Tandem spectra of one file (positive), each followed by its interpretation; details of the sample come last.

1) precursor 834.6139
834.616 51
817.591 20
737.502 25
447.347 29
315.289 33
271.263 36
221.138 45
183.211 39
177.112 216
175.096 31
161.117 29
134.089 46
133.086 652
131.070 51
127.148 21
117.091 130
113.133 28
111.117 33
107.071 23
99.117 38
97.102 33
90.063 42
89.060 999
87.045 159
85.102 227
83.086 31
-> Tentatively CCCCCCCCCCCCCOCCOCCOCCOCCOCCOCCOCCOCCOCCOCCOCCOCCOCCOCCO or a related isomer (C41H84O15, [M+NH4]+). Class: Organooxygen compounds. Retention 330 s.
Fragment ions: 834.616: C41H88NO15+ (precursor) | 221.138: C10H21O5+ | 177.112: C8H17O4+ | 133.086: C6H13O3+ | 131.070: C6H11O3+ | 117.091: C6H13O2+ | 89.060: C4H9O2+ | 87.045: C4H7O2+ | 85.102: C6H13+
Structure candidates for C41H84O15 [M+NH4]+, most likely first: CCCCCCCCCCCCCOCCOCCOCCOCCOCCOCCOCCOCCOCCOCCOCCOCCOCCOCCO 0.37 | CC(C)CCCCCCCCCCOCCOCCOCCOCCOCCOCCOCCOCCOCCOCCOCCOCCOCCOCCO 0.05 | none of these 0.58

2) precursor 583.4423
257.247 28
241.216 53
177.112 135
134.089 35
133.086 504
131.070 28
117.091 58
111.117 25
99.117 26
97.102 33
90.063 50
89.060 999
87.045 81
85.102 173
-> Likely Polidocanol, CCCCCCCCCCCCOCCOCCOCCOCCOCCOCCOCCOCCOCCO or a close isomer (C30H62O10, [M+H]+). Class: Organooxygen compounds. Retention 331 s.
Fragment ions: 241.216: C15H29O2+ | 177.112: C8H17O4+ | 133.086: C6H13O3+ | 117.091: C6H13O2+ | 89.060: C4H9O2+ | 87.045: C4H7O2+ | 85.102: C6H13+
Structure candidates for C30H62O10 [M+H]+, most likely first: Polidocanol, CCCCCCCCCCCCOCCOCCOCCOCCOCCOCCOCCOCCOCCO 0.83 | none of these 0.17

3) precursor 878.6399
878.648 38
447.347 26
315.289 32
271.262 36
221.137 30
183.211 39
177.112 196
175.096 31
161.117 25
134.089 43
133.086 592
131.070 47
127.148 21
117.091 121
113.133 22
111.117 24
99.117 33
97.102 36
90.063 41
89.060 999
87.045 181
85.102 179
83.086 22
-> Ion C43H92NO16+, likely [M+NH4]+ of C43H88O16; structure open. Retention 332 s.
Fragment ions: 878.648: C43H92NO16+ (precursor) | 177.112: C8H17O4+ | 133.086: C6H13O3+ | 131.070: C6H11O3+ | 117.091: C6H13O2+ | 89.060: C4H9O2+ | 87.045: C4H7O2+ | 85.102: C6H13+
Structure candidates for C43H88O16 [M+NH4]+, most likely first: CCCCCCCCCCCCCOCCOCCOCCOCCOCCOCCOCCOCCOCCOCCOCCOCCOCCOCCOCCO 0.36 | CC(C)CCCCCCCCCCOCCOCCOCCOCCOCCOCCOCCOCCOCCOCCOCCOCCOCCOCCOCCO 0.07 | none of these 0.57

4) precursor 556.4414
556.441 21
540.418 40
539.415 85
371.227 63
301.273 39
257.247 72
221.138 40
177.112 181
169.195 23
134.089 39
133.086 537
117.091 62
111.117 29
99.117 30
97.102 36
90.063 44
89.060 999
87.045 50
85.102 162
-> Tentatively Octaethylene glycol monododecyl ether, CCCCCCCCCCCCOCCOCCOCCOCCOCCOCCOCCOCCO or a related isomer (C28H58O9, [M+NH4]+). Class: Organooxygen compounds. Retention 331 s.
Fragment ions: 556.441: C28H62NO9+ (precursor) | 539.415: C28H59O9+ | 371.227: C16H35O9+ | 257.247: C16H33O2+ | 221.138: C10H21O5+ | 177.112: C8H17O4+ | 133.086: C6H13O3+ | 117.091: C6H13O2+ | 89.060: C4H9O2+ | 87.045: C4H7O2+ | 85.102: C6H13+
Structure candidates for C28H58O9 [M+NH4]+, most likely first: Octaethylene glycol monododecyl ether, CCCCCCCCCCCCOCCOCCOCCOCCOCCOCCOCCOCCO 0.58 | none of these 0.42

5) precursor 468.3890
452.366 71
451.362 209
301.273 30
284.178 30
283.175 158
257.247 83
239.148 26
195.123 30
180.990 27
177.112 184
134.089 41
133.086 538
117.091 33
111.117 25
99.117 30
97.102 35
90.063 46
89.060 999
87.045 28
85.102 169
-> Ion C24H54NO7+, likely [M+NH4]+ of C24H50O7; structure open. Class: Organooxygen compounds. Retention 332 s.
Fragment ions: 451.362: C24H51O7+ | 283.175: C12H27O7+ | 257.247: C16H33O2+ | 85.102: C6H13+
Structure candidates for C24H50O7 [M+NH4]+, most likely first: Hexaethylene glycol monododecyl ether, CCCCCCCCCCCCOCCOCCOCCOCCOCCOCCO 0.38 | CCCCCCCCCCC(C)OCCOCCOCCOCCOCCOCCO (in silico) 0.05 | none of these 0.57

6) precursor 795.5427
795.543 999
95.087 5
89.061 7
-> Tentative composition C39H80NaO14+. This ion alone may not settle the call. Retention 331 s.

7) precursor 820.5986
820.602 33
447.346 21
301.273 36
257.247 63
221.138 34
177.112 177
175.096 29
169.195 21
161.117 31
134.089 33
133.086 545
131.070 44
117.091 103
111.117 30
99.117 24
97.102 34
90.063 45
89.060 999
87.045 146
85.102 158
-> Ion C40H86NO15+, likely [M+NH4]+ of C40H82O15; structure open. Retention 328 s.
Fragment ions: 820.602: C40H86NO15+ (precursor) | 257.247: C16H33O2+ | 177.112: C8H17O4+ | 133.086: C6H13O3+ | 131.070: C6H11O3+ | 117.091: C6H13O2+ | 89.060: C4H9O2+ | 87.045: C4H7O2+ | 85.102: C6H13+
Structure candidates for C40H82O15 [M+NH4]+, most likely first: CCCCCCCCCCCCOCCOCCOCCOCCOCCOCCOCCOCCOCCOCCOCCOCCOCCOCCO 0.30 | none of these 0.70

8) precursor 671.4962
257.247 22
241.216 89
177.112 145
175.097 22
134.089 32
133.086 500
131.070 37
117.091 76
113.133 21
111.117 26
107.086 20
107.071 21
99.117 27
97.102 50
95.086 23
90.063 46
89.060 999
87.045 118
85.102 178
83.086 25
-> Tentative composition C34H71O12+. Class: Organooxygen compounds. Retention 330 s.
Fragment ions: 241.216: C15H29O2+ | 177.112: C8H17O4+ | 133.086: C6H13O3+ | 117.091: C6H13O2+ | 97.102: C7H13+ | 89.060: C4H9O2+ | 87.045: C4H7O2+ | 85.102: C6H13+

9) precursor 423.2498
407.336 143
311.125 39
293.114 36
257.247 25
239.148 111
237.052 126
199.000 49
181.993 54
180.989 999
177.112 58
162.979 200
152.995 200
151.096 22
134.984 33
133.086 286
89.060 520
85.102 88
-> Tentatively dibutyl 2-dibutoxyphosphorylbutanedioate, CCCCOC(=O)CC(C(=O)OCCCC)P(=O)(OCCCC)OCCCC (C20H39O7P, [M+H]+). Retention 332 s.
Fragment ions: 237.052: C8H14O6P+ | 199.000: C4H8O7P+ | 180.989: C4H6O6P+ | 177.112: C8H17O4+ | 162.979: C4H4O5P+ | 152.995: C3H6O5P+ | 133.086: C6H13O3+ | 89.060: C4H9O2+ | 85.102: C6H13+
Structure candidates for C20H39O7P [M+H]+, most likely first: dibutyl 2-dibutoxyphosphorylbutanedioate, CCCCOC(=O)CC(C(=O)OCCCC)P(=O)(OCCCC)OCCCC 0.54 | none of these 0.46

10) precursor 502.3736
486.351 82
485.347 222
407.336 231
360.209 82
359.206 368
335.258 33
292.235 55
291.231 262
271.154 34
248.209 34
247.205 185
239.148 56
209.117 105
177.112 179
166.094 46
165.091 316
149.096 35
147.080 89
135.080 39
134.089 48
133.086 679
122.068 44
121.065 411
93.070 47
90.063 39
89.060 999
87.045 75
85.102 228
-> Tentatively CCCCCCCCCc1ccc(OCCOCCOCCOCCOCCOCCO)cc1 or a related isomer (C27H48O7, [M+NH4]+). Class: Benzene and substituted derivatives. Retention 328 s.
Fragment ions: 485.347: C27H49O7+ | 407.336: C22H47O6+ | 359.206: C18H31O7+ | 247.205: C17H27O+ | 239.148: C10H23O6+ | 209.117: C12H17O3+ | 165.091: C10H13O2+ | 147.080: C10H11O+ | 121.065: C8H9O+ | 93.070: C7H9+ | 87.045: C4H7O2+ | 85.102: C6H13+
Structure candidates for C27H48O7 [M+NH4]+, most likely first: CCCCCCC(C)(C)c1ccc(OCCOCCOCCOCCOCCOCCO)cc1 0.21 | CCCCCCCCCc1ccc(OCCOCCOCCOCCOCCOCCO)cc1 0.14 | none of these 0.65

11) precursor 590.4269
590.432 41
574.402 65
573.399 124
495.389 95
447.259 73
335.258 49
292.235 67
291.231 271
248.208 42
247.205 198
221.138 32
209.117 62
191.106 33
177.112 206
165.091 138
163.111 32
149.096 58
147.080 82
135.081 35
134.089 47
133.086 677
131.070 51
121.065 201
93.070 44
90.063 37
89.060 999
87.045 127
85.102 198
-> Tentatively CCCCCCCCCc1ccc(OCCOCCOCCOCCOCCOCCOCCOCCO)cc1 or a related isomer (C31H56O9, [M+NH4]+). Class: Phenol ethers. Retention 327 s.
Fragment ions: 590.432: C31H60NO9+ (precursor) | 573.399: C31H57O9+ | 495.389: C26H55O8+ | 447.259: C22H39O9+ | 291.231: C19H31O2+ | 247.205: C17H27O+ | 209.117: C12H17O3+ | 165.091: C10H13O2+ | 149.096: C10H13O+ | 147.080: C10H11O+ | 131.070: C6H11O3+ | 121.065: C8H9O+ | 93.070: C7H9+ | 87.045: C4H7O2+ | 85.102: C6H13+
Structure candidates for C31H56O9 [M+NH4]+, most likely first: CCCCCCCCCc1ccc(OCCOCCOCCOCCOCCOCCOCCOCCO)cc1 0.30 | CCCCCCC(C)(C)c1ccc(OCCOCCOCCOCCOCCOCCOCCOCCO)cc1 0.20 | none of these 0.50

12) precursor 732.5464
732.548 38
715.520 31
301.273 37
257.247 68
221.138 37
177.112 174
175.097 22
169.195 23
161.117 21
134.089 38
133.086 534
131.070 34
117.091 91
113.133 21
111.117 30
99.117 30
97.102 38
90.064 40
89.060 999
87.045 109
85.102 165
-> Tentatively CCCCCCCCCCCCOCCOCCOCCOCCOCCOCCOCCOCCOCCOCCOCCOCCO or a related isomer (C36H74O13, [M+NH4]+). Class: Organooxygen compounds. Retention 329 s.
Fragment ions: 732.548: C36H78NO13+ (precursor) | 257.247: C16H33O2+ | 177.112: C8H17O4+ | 133.086: C6H13O3+ | 117.091: C6H13O2+ | 89.060: C4H9O2+ | 87.045: C4H7O2+ | 85.102: C6H13+
Structure candidates for C36H74O13 [M+NH4]+, most likely first: CCCCCCCCCCCCOCCOCCOCCOCCOCCOCCOCCOCCOCCOCCOCCOCCO 0.55 | none of these 0.45

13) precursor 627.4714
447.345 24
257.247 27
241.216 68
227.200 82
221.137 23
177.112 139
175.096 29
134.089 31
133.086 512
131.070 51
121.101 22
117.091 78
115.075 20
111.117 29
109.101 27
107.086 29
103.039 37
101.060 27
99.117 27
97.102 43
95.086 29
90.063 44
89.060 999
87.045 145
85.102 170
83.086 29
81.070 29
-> Small ions: 133.086 C6H13O3+, 131.070 C6H11O3+, 117.091 C6H13O2+, 89.060 C4H9O2+, 87.045 C4H7O2+, 85.102 C6H13+. Possible markers: 133.086 (polyethylene glycol unit), 89.060 (polyethylene glycol unit). Retention 332 s.

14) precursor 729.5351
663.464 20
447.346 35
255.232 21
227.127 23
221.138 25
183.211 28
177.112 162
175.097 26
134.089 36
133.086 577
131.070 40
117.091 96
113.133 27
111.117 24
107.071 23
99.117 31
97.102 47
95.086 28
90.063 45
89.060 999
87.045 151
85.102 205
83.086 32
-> Ion C37H77O13+, likely [M+H]+ of C37H76O13; structure open. Class: Organooxygen compounds. This scan alone may not settle the call. Retention 333 s.
Fragment ions: 177.112: C8H17O4+ | 133.086: C6H13O3+ | 131.070: C6H11O3+ | 117.091: C6H13O2+ | 97.102: C7H13+ | 89.060: C4H9O2+ | 87.045: C4H7O2+ | 85.102: C6H13+
Structure candidates for C37H76O13 [M+H]+, most likely first: CCCCCCCCCCCCCOCCOCCOCCOCCOCCOCCOCCOCCOCCOCCOCCOCCO 0.17 | none of these 0.83

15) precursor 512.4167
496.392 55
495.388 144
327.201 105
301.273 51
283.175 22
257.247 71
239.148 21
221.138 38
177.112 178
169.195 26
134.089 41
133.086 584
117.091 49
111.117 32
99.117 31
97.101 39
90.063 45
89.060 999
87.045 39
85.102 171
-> Likely Dodecylheptaglycol, CCCCCCCCCCCCOCCOCCOCCOCCOCCOCCOCCO or a close isomer (C26H54O8, [M+NH4]+). Class: Organooxygen compounds. Retention 332 s.
Fragment ions: 495.388: C26H55O8+ | 327.201: C14H31O8+ | 257.247: C16H33O2+ | 177.112: C8H17O4+ | 133.086: C6H13O3+ | 117.091: C6H13O2+ | 89.060: C4H9O2+ | 85.102: C6H13+
Structure candidates for C26H54O8 [M+NH4]+, most likely first: Dodecylheptaglycol, CCCCCCCCCCCCOCCOCCOCCOCCOCCOCCOCCO 0.70 | none of these 0.30

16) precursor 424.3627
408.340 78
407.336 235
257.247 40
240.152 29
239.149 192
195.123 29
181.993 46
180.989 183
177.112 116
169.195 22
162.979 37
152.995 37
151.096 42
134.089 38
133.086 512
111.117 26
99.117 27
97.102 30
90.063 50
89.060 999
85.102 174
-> Likely Laureth-5, CCCCCCCCCCCCOCCOCCOCCOCCOCCO or a close isomer (C22H46O6, [M+NH4]+). Class: Organooxygen compounds. Retention 333 s.
Fragment ions: 407.336: C22H47O6+ | 239.149: C10H23O6+ | 151.096: C6H15O4+ | 85.102: C6H13+
Structure candidates for C22H46O6 [M+NH4]+, most likely first: Laureth-5, CCCCCCCCCCCCOCCOCCOCCOCCOCCO 0.72 | none of these 0.28

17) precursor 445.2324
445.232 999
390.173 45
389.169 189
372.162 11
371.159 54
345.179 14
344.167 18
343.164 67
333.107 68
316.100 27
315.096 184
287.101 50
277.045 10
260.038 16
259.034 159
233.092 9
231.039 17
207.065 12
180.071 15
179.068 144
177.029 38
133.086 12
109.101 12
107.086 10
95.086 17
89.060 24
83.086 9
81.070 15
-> Tentatively dibutyl 2-dibutoxyphosphorylbutanedioate, CCCCOC(=O)CC(C(=O)OCCCC)P(=O)(OCCCC)OCCCC (C20H39O7P, [M+Na]+). Class: Organic phosphonic acids and derivatives. Retention 333 s.
Fragment ions: 445.232: C20H39NaO7P+ (precursor) | 389.169: C16H31NaO7P+ | 371.159: C16H29NaO6P+ | 343.164: C15H29NaO5P+ | 333.107: C12H23NaO7P+ | 315.096: C12H21NaO6P+ | 287.101: C11H21NaO5P+ | 277.045: C8H15NaO7P+ | 259.034: C8H13NaO6P+ | 233.092: C8H19NaO4P+ | 231.039: C7H13NaO5P+ | 207.065: C11H11O4+ | 179.068: C8H12NaO3+ | 177.029: C4H11NaO4P+ | 133.086: C6H13O3+ | 109.101: C8H13+ | 107.086: C8H11+ | 95.086: C7H11+ | 89.060: C4H9O2+ | 83.086: C6H11+ | 81.070: C6H9+
Structure candidates for C20H39O7P [M+Na]+, most likely first: dibutyl 2-dibutoxyphosphorylbutanedioate, CCCCOC(=O)CC(C(=O)OCCCC)P(=O)(OCCCC)OCCCC 0.52 | CC(C)COC(=O)CC(C(=O)OCC(C)C)P(=O)(OCC(C)C)OCC(C)C (in silico) 0.06 | none of these 0.42

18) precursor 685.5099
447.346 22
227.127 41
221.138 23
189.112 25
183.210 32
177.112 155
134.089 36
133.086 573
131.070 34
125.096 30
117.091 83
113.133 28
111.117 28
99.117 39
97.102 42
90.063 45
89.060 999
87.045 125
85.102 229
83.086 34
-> Composition C35H73O12+; not identified further. Class: Organooxygen compounds. This scan alone may not settle the call. Retention 333 s.
Fragment ions: 227.127: C12H19O4+ | 177.112: C8H17O4+ | 133.086: C6H13O3+ | 117.091: C6H13O2+ | 97.102: C7H13+ | 89.060: C4H9O2+ | 87.045: C4H7O2+ | 85.102: C6H13+

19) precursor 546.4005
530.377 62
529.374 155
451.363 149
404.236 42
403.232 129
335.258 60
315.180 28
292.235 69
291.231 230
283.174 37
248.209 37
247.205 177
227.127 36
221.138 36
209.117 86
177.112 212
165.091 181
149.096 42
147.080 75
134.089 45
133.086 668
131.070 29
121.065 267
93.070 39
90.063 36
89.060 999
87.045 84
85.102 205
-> Tentatively CCCCCCCCCc1ccc(OCCOCCOCCOCCOCCOCCOCCO)cc1 or a related isomer (C29H52O8, [M+NH4]+). Class: Benzene and substituted derivatives. Retention 327 s.
Fragment ions: 529.374: C29H53O8+ | 451.363: C24H51O7+ | 403.232: C20H35O8+ | 291.231: C19H31O2+ | 247.205: C17H27O+ | 209.117: C12H17O3+ | 165.091: C10H13O2+ | 149.096: C10H13O+ | 147.080: C10H11O+ | 121.065: C8H9O+ | 87.045: C4H7O2+ | 85.102: C6H13+
Structure candidates for C29H52O8 [M+NH4]+, most likely first: CCCCCCCCCc1ccc(OCCOCCOCCOCCOCCOCCOCCO)cc1 0.22 | CCCCCCC(C)(C)c1ccc(OCCOCCOCCOCCOCCOCCOCCO)cc1 0.18 | none of these 0.60

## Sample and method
Listed for the study as a whole: Homo sapiens, environmental samples
MS platform: Orbitrap (Q-Exactive)
Study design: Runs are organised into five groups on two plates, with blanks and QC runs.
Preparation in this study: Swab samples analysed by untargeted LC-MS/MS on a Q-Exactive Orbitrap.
Material: swab
MassIVE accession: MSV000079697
